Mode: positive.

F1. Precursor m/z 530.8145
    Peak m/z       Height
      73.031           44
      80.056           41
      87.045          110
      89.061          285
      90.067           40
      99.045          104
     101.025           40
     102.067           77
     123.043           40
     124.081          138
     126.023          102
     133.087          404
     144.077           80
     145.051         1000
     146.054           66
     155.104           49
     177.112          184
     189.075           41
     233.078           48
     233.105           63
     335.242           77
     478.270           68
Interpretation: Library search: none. No formula scored well. By mass alone: 89.061 C4H9O2+, 87.045 C4H7O2+. Often a marker: 89.061 (polyethylene glycol unit); isomers are possible. Retention 4.1 min.

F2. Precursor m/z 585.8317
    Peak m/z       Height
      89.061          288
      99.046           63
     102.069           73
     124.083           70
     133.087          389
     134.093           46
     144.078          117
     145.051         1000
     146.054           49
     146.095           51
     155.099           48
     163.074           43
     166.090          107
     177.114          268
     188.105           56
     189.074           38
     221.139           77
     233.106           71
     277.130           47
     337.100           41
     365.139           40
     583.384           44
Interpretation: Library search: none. No formula scored well. By mass alone: 99.046 C5H7O2+, 89.061 C4H9O2+. Often a marker: 89.061 (polyethylene glycol unit); isomers are possible. Retention 4.2 min.

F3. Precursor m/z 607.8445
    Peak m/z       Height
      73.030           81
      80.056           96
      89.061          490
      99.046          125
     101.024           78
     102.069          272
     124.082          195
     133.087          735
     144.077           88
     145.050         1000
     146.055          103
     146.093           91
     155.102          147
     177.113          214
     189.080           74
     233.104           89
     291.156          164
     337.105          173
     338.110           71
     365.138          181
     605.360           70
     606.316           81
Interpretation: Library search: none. No formula scored well. By mass alone: 99.046 C5H7O2+, 89.061 C4H9O2+, 73.030 C3H5O2+. Often a marker: 89.061 (polyethylene glycol unit); isomers are possible. Retention 4.2 min.

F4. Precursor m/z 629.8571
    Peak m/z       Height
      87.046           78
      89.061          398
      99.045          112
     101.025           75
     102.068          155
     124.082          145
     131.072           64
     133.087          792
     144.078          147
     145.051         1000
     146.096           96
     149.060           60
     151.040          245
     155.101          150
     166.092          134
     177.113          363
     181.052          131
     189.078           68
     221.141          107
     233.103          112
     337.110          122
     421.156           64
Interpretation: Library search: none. No formula scored well. By mass alone: 89.061 C4H9O2+, 87.046 C4H7O2+. Often a marker: 89.061 (polyethylene glycol unit); isomers are possible. Retention 4.2 min.

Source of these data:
Source: Homo sapiens
Mass spectrometer: maXis
Preparation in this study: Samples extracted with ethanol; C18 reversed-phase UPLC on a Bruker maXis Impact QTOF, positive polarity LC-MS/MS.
Material: feces
Method: C18 RP-UPLC maXis Impact positive mode
Clinical group: healthy late preterm infant
